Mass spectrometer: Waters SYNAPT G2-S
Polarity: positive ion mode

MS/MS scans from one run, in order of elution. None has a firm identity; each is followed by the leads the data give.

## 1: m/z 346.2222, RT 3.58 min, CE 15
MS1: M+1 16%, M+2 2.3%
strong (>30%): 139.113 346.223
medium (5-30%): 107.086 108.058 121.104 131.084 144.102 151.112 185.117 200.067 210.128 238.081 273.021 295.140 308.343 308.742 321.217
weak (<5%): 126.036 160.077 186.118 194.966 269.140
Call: Tentative composition C17H32NO6+. This spectrum alone may not be enough to confirm it. Confidence 0.77.
Fragment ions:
  m/z 346.223 C17H32NO6+ (precursor)
  m/z 269.140 C14H21O5+ (loss of C3H11NO)
  m/z 185.117 C10H17O3+ (loss of C7H15NO3)
  m/z 151.112 C10H15O+ (loss of C7H17NO5)
  m/z 139.113 C9H15O+
  m/z 107.086 C8H11+

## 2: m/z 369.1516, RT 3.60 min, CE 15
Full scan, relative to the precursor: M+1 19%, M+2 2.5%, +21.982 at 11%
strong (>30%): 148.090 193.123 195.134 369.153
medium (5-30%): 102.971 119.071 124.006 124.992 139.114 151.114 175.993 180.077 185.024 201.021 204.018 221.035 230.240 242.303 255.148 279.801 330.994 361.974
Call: The ion is C16H26NaO8+. This scan alone may not settle the call. Some main peaks are unassigned, so the spectrum may be mixed.

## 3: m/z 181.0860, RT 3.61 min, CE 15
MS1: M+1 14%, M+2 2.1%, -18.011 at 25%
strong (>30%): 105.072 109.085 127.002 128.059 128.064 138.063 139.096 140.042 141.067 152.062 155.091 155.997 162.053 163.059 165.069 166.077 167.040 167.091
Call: Tentative composition C10H13O3+. This scan alone may not settle the call. Some main peaks are unassigned, so the spectrum may be mixed.

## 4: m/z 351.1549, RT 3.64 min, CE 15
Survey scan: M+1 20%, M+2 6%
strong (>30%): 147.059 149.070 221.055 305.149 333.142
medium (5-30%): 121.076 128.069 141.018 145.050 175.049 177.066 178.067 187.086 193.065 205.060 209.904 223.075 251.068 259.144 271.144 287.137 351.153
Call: Tentative composition C17H23N2O6+. Confidence 0.81.
Fragment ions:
  m/z 351.153 C17H23N2O6+ (precursor)
  m/z 333.142 C17H21N2O5+ (loss of H2O)
  m/z 305.149 C16H21N2O4+ (loss of CH2O2)
  m/z 271.144 C16H19N2O2+ (loss of CH4O4)
  m/z 259.144 C15H19N2O2+ (loss of C2H4O4)
  m/z 251.068 C11H11N2O5+ (loss of C6H12O)
  m/z 223.075 C15H11O2+ (loss of C2H12N2O4)
  m/z 221.055 C10H9N2O4+ (loss of C7H14O2)
  m/z 205.060 C10H9N2O3+ (loss of C7H14O3)
  m/z 193.065 C14H9O+ (loss of C3H14N2O5)
  m/z 187.086 C11H11N2O+ (loss of C6H12O5)
  m/z 177.066 C9H9N2O2+ (loss of C8H14O4)
  m/z 175.049 C9H7N2O2+ (loss of C8H16O4)
  m/z 149.070 C8H9N2O+
  m/z 145.050 C6H9O4+
  m/z 141.018 C6H5O4+
  m/z 128.069 C6H10NO2+
  m/z 121.076 C7H9N2+

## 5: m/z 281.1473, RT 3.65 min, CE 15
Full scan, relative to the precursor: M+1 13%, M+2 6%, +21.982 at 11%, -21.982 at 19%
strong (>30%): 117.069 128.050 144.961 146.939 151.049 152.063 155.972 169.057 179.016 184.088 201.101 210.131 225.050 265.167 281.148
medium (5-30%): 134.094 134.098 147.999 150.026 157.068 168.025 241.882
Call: Tentative composition C12H22N2NaO4+. Another ion of the same compound would help confirm this. Some main peaks are unassigned, so the spectrum may be mixed.

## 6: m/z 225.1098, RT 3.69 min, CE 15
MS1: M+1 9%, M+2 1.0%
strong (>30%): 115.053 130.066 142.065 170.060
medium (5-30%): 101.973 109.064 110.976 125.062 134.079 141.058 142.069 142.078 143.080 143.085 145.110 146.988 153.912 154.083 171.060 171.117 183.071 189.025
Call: Tentative composition C12H17O4+. May be an in-source fragment. Some main peaks are unassigned, so the spectrum may be mixed.

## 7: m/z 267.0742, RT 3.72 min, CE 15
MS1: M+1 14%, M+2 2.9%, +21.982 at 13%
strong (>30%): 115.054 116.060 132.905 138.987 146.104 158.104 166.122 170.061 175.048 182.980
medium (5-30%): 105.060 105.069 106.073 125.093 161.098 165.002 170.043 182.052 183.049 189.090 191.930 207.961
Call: Tentative composition C13H12N2NaO3+. This scan alone may not settle the call. Some main peaks are unassigned, so the spectrum may be mixed.

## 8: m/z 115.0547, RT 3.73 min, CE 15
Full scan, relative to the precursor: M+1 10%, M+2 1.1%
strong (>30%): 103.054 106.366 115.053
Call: The ion is C9H7+. May be an in-source fragment. Confidence 0.97.

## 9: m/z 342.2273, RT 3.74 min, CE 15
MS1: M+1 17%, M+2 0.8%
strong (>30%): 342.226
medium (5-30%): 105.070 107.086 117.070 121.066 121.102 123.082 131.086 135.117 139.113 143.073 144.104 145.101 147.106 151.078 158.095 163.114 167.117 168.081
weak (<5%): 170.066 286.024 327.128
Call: Tentative composition C18H32NO5+. This scan alone may not settle the call. Confidence 0.80.
Fragment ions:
  m/z 342.226 C18H32NO5+ (precursor)
  m/z 168.081 C12H10N+ (loss of C6H22O5)
  m/z 145.101 C11H13+ (loss of C7H19NO5)
  m/z 139.113 C9H15O+
  m/z 135.117 C10H15+
  m/z 131.086 C10H11+
  m/z 121.102 C9H13+
  m/z 121.066 C8H9O+
  m/z 117.070 C9H9+
  m/z 107.086 C8H11+
  m/z 105.070 C8H9+

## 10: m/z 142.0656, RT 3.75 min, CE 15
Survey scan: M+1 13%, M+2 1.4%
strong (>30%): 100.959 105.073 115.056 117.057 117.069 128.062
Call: The ion is C10H8N+. This scan alone may not settle the call.

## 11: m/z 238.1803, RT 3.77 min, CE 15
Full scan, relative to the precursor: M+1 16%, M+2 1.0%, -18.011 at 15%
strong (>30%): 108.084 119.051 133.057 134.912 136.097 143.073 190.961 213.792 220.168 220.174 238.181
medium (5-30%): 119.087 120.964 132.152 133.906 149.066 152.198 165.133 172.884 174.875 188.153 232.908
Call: Tentative composition C14H24NO2+. Some main peaks are unassigned, so the spectrum may be mixed.

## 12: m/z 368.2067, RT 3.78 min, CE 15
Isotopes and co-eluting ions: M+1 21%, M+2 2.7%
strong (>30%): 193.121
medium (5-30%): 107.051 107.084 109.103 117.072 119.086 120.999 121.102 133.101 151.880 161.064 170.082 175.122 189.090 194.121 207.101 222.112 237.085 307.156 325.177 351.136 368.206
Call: Low-mass fragments fit 133.101 C10H13+, 121.102 C9H13+, 119.086 C9H11+.

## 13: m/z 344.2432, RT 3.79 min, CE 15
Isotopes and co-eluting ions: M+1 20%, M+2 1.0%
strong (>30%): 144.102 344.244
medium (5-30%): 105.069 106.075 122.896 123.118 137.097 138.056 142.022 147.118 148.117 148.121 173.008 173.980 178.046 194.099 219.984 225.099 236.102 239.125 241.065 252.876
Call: Low-mass fragments fit 147.118 C11H15+, 123.118 C9H15+.

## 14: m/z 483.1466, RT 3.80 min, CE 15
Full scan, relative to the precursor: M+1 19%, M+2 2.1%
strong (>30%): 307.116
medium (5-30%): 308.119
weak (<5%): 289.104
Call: Tentative composition C20H28NaO12+. Confidence 0.76.
Fragment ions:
  m/z 307.116 C14H20NaO6+ (loss of C6H8O6)
  m/z 289.104 C14H18NaO5+ (loss of C6H10O7)

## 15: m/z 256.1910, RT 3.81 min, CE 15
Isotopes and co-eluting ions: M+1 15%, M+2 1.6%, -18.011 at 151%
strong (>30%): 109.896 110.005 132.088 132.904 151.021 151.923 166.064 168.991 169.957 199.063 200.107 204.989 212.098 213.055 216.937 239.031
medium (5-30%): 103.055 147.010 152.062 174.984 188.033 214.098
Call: Tentative composition C14H26NO3+. Another ion of the same compound would help confirm this. Some main peaks are unassigned, so the spectrum may be mixed.

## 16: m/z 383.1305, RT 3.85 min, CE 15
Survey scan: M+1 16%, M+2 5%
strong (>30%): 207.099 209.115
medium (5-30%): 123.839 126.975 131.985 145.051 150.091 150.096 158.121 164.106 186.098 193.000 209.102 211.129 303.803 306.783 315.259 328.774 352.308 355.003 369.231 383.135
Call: Ion C16H24NaO9+, likely [M+Na]+ of C16H24O9; structure open. This scan alone may not settle the call. Confidence 0.71.
Fragment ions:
  m/z 383.135 C16H24NaO9+ (precursor)
  m/z 209.115 C10H18NaO3+ (loss of C6H6O6)
  m/z 207.099 C10H16NaO3+ (loss of C6H8O6)
  m/z 145.051 C6H9O4+

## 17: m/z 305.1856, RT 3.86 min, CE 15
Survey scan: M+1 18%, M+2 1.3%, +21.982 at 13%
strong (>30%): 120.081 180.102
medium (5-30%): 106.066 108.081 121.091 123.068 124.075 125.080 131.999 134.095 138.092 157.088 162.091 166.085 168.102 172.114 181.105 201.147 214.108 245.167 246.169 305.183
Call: Tentative composition C17H25N2O3+. Confidence 0.66.
Fragment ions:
  m/z 305.183 C17H25N2O3+ (precursor)
  m/z 245.167 C15H21N2O+ (loss of C2H4O2)
  m/z 201.147 C11H21O3+ (loss of C6H4N2)
  m/z 180.102 C10H14NO2+ (loss of C7H11NO)
  m/z 168.102 C9H14NO2+ (loss of C8H11NO)
  m/z 166.085 C9H12NO2+ (loss of C8H13NO)
  m/z 162.091 C10H12NO+ (loss of C7H13NO2)
  m/z 138.092 C8H12NO+ (loss of C9H13NO2)
  m/z 124.075 C7H10NO+ (loss of C10H15NO2)
  m/z 120.081 C8H10N+ (loss of C9H15NO3)
  m/z 108.081 C7H10N+ (loss of C10H15NO3)
  m/z 106.066 C7H8N+ (loss of C10H17NO3)

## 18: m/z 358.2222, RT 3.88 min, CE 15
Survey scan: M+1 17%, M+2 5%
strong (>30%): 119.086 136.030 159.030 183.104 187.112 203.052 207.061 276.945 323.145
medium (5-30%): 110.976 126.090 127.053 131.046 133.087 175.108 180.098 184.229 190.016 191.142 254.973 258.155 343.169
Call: Low-mass fragments fit 119.086 C9H11+.

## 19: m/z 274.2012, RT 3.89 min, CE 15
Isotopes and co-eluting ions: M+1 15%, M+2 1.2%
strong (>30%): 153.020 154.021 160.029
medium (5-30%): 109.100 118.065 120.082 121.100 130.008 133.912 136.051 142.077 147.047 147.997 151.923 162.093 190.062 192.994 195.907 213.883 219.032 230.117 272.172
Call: No annotation.

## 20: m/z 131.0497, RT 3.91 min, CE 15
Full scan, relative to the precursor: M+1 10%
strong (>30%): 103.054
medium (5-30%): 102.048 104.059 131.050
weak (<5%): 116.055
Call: The ion is C9H7O+. This scan alone may not settle the call. Confidence 0.95.
Fragment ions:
  m/z 131.050 C9H7O+ (precursor)
  m/z 103.054 C8H7+ (loss of CO)

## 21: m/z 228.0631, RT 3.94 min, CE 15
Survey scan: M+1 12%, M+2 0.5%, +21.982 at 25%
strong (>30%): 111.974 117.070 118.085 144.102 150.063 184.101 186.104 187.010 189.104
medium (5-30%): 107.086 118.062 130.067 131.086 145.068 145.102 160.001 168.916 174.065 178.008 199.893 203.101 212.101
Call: Tentative composition C8H11N4O2S+. The selected precursor is its M+1 isotope peak.

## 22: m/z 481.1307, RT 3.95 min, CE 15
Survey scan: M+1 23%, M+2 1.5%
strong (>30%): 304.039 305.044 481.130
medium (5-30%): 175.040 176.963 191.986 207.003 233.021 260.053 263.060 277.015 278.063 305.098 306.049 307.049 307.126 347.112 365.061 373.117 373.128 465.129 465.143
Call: Mass differences fit C6H8O6 to 305.098.
